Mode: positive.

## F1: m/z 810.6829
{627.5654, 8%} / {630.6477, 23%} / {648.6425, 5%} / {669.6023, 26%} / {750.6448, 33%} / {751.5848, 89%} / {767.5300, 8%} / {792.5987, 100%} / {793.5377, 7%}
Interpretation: Ion formula probably C48H92NO8+. A better scan would help confirm this. Much of the strong signal is not assigned to this ion. tR 1429 s.

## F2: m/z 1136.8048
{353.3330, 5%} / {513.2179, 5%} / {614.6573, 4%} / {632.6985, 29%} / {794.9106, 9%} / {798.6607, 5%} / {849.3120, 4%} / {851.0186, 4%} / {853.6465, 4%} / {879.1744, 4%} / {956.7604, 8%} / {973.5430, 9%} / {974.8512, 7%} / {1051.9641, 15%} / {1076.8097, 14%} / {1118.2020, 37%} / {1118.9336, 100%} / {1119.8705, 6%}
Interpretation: Ion formula probably C60H114NO18+. A better scan would help confirm this. Much of the strong signal is not assigned to this ion. tR 1432 s.

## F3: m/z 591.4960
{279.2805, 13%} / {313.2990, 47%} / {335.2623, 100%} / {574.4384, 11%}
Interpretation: Ion formula probably C35H68NaO5+. This ion alone may not settle the call. tR 1402 s.

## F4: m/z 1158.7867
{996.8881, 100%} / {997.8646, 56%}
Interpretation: Ion formula probably C60H113NNaO18+. This ion alone may not settle the call. tR 1433 s.

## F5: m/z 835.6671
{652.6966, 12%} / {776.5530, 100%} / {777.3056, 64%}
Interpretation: Composition C47H93N2NaO6P+; not identified further. A better scan would help confirm this. Much of the strong signal is not assigned to this ion. tR 1401 s.

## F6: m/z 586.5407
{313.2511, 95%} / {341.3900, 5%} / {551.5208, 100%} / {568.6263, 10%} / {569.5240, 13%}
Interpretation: Ion formula probably C35H72NO5+. Much of the strong signal is not assigned to this ion. tR 1402 s.

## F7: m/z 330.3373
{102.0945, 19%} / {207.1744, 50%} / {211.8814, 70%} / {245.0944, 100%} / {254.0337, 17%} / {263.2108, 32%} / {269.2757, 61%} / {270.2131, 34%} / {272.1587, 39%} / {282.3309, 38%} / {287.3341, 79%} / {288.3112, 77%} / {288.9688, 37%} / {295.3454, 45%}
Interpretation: Ion formula probably C20H44NO2+. Much of the strong signal is not assigned to this ion. tR 1435 s.

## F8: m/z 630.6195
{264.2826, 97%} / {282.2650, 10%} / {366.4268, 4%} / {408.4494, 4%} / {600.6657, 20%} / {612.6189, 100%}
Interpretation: Composition C42H80NO2+; not identified further. A better scan would help confirm this. Much of the strong signal is not assigned to this ion. tR 1419 s.

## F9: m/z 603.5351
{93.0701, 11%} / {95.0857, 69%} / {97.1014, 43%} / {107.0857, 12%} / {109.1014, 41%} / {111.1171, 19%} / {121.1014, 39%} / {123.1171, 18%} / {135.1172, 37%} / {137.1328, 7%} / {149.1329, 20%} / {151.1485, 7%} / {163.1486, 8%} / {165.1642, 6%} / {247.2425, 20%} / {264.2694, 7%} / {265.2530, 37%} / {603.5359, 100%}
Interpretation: Peaks explained: 97.1014 C7H13+, 95.0857 C7H11+. C39H71O4+; most likely C39H72O5 as [M+H-H2O]+. No structure assigned. Class: Glycerolipids. tR 1408 s.

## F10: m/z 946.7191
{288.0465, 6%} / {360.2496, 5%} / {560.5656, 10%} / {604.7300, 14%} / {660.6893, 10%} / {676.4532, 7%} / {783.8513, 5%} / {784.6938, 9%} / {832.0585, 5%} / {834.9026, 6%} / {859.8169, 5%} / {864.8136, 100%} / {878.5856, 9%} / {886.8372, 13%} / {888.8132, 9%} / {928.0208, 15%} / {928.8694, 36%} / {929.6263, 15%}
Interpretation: Ion formula probably C52H100NO13+. A better scan would help confirm this. Much of the strong signal is not assigned to this ion. tR 1396 s.

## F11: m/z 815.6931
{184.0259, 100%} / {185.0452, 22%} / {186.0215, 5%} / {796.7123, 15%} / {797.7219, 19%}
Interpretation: Ion formula probably C47H94N2O6P+. The selected precursor is its M+2 isotope peak. tR 1416 s.

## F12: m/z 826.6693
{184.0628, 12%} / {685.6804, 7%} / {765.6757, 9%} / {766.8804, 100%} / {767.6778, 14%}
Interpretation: Ion formula probably C48H93NO7P+. A better scan would help confirm this. Much of the strong signal is not assigned to this ion. tR 1436 s.

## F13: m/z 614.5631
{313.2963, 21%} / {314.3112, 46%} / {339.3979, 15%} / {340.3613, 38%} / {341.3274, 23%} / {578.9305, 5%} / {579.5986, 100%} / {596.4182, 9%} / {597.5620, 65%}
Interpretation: Ion formula probably C37H74NO5+. The selected precursor is its M+2 isotope peak. tR 1409 s.

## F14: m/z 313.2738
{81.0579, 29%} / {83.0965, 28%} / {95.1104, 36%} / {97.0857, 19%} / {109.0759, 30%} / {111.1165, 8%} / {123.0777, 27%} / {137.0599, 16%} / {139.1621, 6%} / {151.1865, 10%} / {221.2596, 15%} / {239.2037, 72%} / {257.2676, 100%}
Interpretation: Composition C19H37O3+; not identified further. A better scan would help confirm this. Much of the strong signal is not assigned to this ion. tR 1403 s.

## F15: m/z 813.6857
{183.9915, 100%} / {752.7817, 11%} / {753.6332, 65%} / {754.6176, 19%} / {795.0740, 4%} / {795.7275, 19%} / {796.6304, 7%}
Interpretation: Ion formula probably C47H94N2O6P+. A better scan would help confirm this. tR 1428 s.

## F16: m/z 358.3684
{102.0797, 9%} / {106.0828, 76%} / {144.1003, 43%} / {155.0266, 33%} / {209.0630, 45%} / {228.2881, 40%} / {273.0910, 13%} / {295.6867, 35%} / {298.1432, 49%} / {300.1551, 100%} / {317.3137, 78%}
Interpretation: Ion formula probably C22H48NO2+. tR 1436 s.

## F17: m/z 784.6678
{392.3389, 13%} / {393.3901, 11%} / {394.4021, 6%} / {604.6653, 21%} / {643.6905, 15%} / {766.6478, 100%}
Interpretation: Ion formula probably C46H90NO8+. A better scan would help confirm this. tR 1421 s.

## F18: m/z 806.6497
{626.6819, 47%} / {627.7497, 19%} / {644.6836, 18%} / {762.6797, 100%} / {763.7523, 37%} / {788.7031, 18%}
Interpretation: Ion formula probably C46H89NNaO8+. This ion alone may not settle the call. tR 1421 s.

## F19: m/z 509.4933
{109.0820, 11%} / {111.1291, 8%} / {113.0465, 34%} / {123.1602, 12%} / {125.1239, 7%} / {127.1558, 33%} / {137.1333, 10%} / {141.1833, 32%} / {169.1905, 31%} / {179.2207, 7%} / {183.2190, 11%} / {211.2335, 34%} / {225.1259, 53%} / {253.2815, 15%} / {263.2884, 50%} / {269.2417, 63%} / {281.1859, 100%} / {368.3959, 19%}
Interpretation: Ion formula probably C33H65O3+. A better scan would help confirm this. Much of the strong signal is not assigned to this ion. tR 1400 s.

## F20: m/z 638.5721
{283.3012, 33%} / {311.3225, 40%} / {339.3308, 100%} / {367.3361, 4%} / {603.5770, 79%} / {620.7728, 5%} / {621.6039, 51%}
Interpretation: Composition C39H76NO5+; not identified further. A better scan would help confirm this. Much of the strong signal is not assigned to this ion. tR 1408 s.

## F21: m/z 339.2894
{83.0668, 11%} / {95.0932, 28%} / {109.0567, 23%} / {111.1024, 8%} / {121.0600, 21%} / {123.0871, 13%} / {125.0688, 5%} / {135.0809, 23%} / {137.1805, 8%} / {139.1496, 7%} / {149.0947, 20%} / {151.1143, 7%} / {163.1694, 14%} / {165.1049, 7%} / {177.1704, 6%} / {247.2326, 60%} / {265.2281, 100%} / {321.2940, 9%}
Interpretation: Composition C21H39O3+; not identified further. A better scan would help confirm this. Much of the strong signal is not assigned to this ion. tR 1407 s.

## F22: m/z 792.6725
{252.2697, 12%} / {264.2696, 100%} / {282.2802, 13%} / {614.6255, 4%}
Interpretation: Main product ions: 614.6255 C42H80NO+, 282.2802 C18H36NO+, 264.2696 C18H34N+, 252.2697 C17H34N+. Likely the lipid HexCer 42:2;O2 (C48H91NO8, [M+H-H2O]+). tR 1418 s.

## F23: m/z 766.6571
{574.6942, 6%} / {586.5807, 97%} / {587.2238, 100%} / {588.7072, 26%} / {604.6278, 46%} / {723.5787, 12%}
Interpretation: Composition C46H88NO7+; not identified further. A better scan would help confirm this. tR 1421 s.

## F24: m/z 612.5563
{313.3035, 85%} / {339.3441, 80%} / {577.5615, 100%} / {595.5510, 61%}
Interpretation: Composition C37H74NO5+; not identified further. A better scan would help confirm this. Much of the strong signal is not assigned to this ion. tR 1403 s.

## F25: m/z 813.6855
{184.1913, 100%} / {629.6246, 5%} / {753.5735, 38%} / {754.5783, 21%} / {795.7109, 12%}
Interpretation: Ion formula probably C47H94N2O6P+. A better scan would help confirm this. Much of the strong signal is not assigned to this ion. tR 1399 s.

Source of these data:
Sample origin: Homo sapiens
MS platform: LTQ Orbitrap Velos
Study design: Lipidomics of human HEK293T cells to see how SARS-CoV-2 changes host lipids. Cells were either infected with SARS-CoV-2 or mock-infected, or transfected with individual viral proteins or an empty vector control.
This injection: strain: HEK293T; time: 48 h; treatment: viral protein orf9b plasmid; material: cells
Title: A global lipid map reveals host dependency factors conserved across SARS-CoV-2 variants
